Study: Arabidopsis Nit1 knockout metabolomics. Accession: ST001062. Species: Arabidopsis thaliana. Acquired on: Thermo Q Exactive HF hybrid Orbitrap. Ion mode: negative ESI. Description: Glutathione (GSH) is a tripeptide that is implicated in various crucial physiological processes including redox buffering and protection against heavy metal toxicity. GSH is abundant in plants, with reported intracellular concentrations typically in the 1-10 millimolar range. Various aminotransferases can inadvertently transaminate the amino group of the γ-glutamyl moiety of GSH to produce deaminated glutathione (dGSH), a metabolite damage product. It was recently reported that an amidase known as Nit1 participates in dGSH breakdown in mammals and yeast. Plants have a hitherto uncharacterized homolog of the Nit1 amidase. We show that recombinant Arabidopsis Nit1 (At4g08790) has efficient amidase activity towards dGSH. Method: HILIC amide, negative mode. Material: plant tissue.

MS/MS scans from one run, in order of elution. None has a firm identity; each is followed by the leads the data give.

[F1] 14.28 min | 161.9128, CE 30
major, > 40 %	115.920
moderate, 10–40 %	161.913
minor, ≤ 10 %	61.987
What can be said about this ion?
Likely inorganic or metal-containing ion. Estimated probability 0.65.

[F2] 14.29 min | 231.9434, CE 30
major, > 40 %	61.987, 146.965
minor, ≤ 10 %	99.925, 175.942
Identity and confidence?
Likely inorganic or metal-containing ion. Estimated probability 0.80.

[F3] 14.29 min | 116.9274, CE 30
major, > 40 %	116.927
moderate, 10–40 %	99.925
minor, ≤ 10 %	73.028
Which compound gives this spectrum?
Likely inorganic or metal-containing ion. A better scan would help confirm this. Estimated probability 0.78.

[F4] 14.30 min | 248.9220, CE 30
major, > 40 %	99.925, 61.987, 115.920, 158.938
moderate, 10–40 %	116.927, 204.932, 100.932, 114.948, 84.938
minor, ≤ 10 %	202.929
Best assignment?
Likely inorganic or metal-containing ion. Estimated probability 0.80.

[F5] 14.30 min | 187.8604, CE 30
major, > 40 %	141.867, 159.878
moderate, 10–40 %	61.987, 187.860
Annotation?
Likely inorganic or metal-containing ion. Estimated probability 0.80.

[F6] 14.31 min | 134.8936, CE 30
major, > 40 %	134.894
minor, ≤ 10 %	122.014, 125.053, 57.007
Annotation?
Likely inorganic or metal-containing ion. A better scan would help confirm this. Estimated probability 0.70.

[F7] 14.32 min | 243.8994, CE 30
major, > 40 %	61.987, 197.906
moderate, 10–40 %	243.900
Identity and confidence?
Likely inorganic or metal-containing ion. A better scan would help confirm this. Estimated probability 0.78.

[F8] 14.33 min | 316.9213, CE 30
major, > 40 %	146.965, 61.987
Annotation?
Likely inorganic or metal-containing ion. Estimated probability 0.65.
